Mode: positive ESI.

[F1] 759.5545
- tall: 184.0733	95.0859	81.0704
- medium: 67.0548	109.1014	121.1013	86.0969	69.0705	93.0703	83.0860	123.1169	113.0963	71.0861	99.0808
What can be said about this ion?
Fragments with one fitting formula: 113.0963 C7H13O+, 109.1014 C8H13+, 99.0808 C6H11O+, 95.0859 C7H11+, 93.0703 C7H9+, 86.0969 C5H12N+, 83.0860 C6H11+, 81.0704 C6H9+, 71.0861 C5H11+, 69.0705 C5H9+, 67.0548 C5H7+. Retention time: 8.3 min.

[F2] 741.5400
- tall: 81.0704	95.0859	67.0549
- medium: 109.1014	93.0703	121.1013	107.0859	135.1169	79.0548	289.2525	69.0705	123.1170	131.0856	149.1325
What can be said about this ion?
Fragments with one fitting formula: 149.1325 C11H17+, 131.0856 C10H11+, 109.1014 C8H13+, 107.0859 C8H11+, 95.0859 C7H11+, 93.0703 C7H9+, 81.0704 C6H9+, 79.0548 C6H7+, 69.0705 C5H9+, 67.0549 C5H7+. Retention time: 8.3 min.

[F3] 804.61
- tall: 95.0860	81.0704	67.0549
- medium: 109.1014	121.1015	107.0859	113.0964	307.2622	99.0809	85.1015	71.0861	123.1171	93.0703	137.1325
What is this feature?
Fragments with one fitting formula: 137.1325 C10H17+, 113.0964 C7H13O+, 109.1014 C8H13+, 107.0859 C8H11+, 99.0809 C6H11O+, 95.0860 C7H11+, 93.0703 C7H9+, 85.1015 C6H13+, 81.0704 C6H9+, 71.0861 C5H11+. Retention time: 8.3 min.

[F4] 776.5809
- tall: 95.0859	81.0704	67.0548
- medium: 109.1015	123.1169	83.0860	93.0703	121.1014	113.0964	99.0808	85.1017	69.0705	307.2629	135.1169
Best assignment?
Fragments with one fitting formula: 113.0964 C7H13O+, 109.1015 C8H13+, 99.0808 C6H11O+, 95.0859 C7H11+, 93.0703 C7H9+, 85.1017 C6H13+, 83.0860 C6H11+, 81.0704 C6H9+, 69.0705 C5H9+, 67.0548 C5H7+. Retention time: 8.3 min.

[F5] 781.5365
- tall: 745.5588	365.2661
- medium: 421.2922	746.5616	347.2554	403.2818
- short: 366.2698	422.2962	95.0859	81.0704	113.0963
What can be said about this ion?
Fragments with one fitting formula: 95.0859 C7H11+, 81.0704 C6H9+. Retention time: 8.3 min.

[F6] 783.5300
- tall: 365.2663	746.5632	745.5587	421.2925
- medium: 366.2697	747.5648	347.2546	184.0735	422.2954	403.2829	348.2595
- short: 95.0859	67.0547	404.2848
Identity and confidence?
Fragments with one fitting formula: 95.0859 C7H11+, 67.0547 C5H7+. Retention time: 8.3 min.

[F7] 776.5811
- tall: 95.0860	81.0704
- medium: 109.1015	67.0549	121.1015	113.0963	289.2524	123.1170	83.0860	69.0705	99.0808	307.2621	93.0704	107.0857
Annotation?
Fragments with one fitting formula: 113.0963 C7H13O+, 109.1015 C8H13+, 107.0857 C8H11+, 99.0808 C6H11O+, 95.0860 C7H11+, 93.0704 C7H9+, 83.0860 C6H11+, 81.0704 C6H9+, 69.0705 C5H9+, 67.0549 C5H7+. Retention time: 8.3 min.

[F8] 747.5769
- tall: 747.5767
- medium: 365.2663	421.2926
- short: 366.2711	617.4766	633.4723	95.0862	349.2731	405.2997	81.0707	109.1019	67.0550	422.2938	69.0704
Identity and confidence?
Fragments with one fitting formula: 109.1019 C8H13+, 95.0862 C7H11+. Retention time: 8.4 min.

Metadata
Sample origin: Euphorbiaceae
Mass spectrometer: Q-Exactive Plus
Preparation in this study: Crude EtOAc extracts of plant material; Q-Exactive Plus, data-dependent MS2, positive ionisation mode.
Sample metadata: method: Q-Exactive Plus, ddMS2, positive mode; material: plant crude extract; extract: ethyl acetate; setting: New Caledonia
Study: New Caledonian Euphorbiaceae part1
MassIVE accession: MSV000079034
